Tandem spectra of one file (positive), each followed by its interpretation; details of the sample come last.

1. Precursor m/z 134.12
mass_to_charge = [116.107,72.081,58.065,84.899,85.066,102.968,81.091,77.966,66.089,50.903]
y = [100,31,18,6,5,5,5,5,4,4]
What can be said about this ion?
No formula scored well. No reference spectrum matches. RT = 50.5 min

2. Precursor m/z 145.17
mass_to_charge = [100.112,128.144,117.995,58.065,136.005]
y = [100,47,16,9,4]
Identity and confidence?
No formula scored well. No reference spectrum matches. RT = 48.9 min

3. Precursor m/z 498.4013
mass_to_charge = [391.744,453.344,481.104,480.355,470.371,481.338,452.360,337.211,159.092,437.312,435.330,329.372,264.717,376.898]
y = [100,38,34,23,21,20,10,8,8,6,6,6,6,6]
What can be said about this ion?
No formula scored well. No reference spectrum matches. RT = 48.6 min

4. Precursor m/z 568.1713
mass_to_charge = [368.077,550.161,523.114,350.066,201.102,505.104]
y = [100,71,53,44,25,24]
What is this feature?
No formula scored well. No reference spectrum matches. RT = 49.1 min

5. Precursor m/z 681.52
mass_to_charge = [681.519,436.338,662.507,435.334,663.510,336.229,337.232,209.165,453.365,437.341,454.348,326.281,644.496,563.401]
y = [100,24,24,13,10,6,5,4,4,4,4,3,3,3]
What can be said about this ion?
No formula scored well. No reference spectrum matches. RT = 48.5 min

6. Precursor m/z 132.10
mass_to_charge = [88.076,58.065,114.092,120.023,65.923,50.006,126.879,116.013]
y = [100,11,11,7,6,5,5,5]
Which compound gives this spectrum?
No formula scored well. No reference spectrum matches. RT = 48.9 min

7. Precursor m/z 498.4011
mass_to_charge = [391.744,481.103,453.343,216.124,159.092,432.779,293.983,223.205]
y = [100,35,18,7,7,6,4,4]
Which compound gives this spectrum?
No formula scored well. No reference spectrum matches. RT = 50.4 min

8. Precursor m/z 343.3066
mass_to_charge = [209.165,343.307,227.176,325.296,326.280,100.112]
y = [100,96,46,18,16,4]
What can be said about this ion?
No formula scored well. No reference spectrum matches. RT = 48.6 min

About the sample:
Source given for the study: environmental samples
MS platform: LTQ Orbitrap Velos Pro
Setting: West Elk stream
Time: day 14
Treatment: DBNPA biocide
Health: hydraulic fracturing unimpacted
Material: stream water
Microcosm type: biotic
Title: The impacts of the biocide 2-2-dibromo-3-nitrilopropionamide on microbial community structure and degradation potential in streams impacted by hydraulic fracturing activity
